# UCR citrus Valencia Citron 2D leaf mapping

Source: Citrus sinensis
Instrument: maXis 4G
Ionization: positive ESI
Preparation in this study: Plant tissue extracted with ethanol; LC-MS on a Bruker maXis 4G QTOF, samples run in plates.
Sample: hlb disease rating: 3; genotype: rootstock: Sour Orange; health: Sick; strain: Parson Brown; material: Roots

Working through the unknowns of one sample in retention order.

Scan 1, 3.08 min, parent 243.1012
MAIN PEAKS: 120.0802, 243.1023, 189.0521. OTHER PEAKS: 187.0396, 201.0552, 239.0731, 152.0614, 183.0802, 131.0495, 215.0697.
Neutral losses: C3H6 to 201.0552, C4H8 to 187.0396.

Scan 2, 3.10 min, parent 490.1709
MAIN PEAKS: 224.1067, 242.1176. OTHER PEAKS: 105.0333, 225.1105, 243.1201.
Main product ions: 242.1176 C15H16NO2+, 224.1067 C15H14NO+, 105.0333 C7H5O+. Best ion formula, uncertain: C24H28NO10+.

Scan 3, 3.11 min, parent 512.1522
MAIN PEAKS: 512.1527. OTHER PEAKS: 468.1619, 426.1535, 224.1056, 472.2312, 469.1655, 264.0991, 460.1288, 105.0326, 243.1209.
Neutral losses: CO2 to 468.1619, C3H2O3 to 426.1535. C24H27NNaO10+; most likely C24H27NO10 as [M+Na]+. No structure assigned. A better scan would help confirm this.

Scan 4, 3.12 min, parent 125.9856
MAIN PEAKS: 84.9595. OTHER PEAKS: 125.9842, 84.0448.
Probably not a sample metabolite as such: calcium adduct ion, CaC3H4NO2+. A better scan would help confirm this.

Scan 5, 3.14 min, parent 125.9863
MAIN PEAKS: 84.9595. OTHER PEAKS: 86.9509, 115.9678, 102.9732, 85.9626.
Probably not a sample metabolite as such: calcium adduct ion, CaC3H4NO2+. A better scan would help confirm this.

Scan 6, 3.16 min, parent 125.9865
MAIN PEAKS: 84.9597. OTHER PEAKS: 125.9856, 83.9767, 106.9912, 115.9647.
Probably not a sample metabolite as such: calcium adduct ion, CaC3H4NO2+. A better scan would help confirm this.

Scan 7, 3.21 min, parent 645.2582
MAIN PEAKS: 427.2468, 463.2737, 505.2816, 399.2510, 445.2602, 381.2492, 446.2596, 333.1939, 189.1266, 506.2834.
C30H45O13S+; most likely C30H44O13S as [M+H]+. No structure assigned. A better scan would help confirm this.

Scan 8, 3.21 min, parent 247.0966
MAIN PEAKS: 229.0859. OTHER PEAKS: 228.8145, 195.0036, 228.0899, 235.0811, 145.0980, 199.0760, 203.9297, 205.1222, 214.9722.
Neutral losses: H2O to 229.0859. C14H15O4+; most likely C14H14O4 as [M+H]+. No structure assigned. Much of the strong signal is not assigned to this ion.

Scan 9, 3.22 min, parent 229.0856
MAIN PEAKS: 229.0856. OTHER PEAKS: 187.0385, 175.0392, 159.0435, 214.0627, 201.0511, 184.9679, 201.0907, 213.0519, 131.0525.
Neutral losses: CO to 201.0907, C3H6 to 187.0385. Main product ions: 187.0385 C11H7O3+, 175.0392 C10H7O3+, 159.0435 C10H7O2+. Ion formula C14H13O3+; adduct and structure open.

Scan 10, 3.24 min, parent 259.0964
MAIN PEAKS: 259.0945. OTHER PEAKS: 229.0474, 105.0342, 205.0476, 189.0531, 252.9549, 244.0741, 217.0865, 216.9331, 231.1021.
Neutral losses: CO to 231.1021, C2H2O to 217.0865. Fragments: 229.0474 C13H9O4+, 205.0476 C11H9O4+, 105.0342 C7H5O+. Ion formula C15H15O4+; adduct and structure open.

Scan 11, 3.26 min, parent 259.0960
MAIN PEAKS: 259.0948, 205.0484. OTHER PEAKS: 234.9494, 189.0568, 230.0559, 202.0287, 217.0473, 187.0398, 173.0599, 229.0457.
Neutral losses: C3H6 to 217.0473. C15H15O4+; most likely C15H14O4 as [M+H]+. No structure assigned.

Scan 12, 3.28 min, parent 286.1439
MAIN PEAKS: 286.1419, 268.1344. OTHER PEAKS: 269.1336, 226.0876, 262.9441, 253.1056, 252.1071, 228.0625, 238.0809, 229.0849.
Neutral losses: H2O to 268.1344. Ion formula C17H20NO3+; adduct and structure open.

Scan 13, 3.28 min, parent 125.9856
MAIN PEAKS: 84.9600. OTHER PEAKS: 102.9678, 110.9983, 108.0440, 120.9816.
Probably not a sample metabolite as such: calcium adduct ion, CaC3H4NO2+.

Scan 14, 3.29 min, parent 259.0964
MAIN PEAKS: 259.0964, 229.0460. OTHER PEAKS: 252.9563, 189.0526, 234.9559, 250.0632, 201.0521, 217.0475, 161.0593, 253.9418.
Best ion formula, uncertain: C15H15O4+.

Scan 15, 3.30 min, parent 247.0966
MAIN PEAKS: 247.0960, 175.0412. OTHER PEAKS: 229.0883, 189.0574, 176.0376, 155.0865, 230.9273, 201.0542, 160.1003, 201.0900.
Neutral losses: C2H6O to 201.0542. Fragments: 201.0542 C12H9O3+, 155.0865 C12H11+. C14H15O4+; most likely C14H14O4 as [M+H]+. No structure assigned.
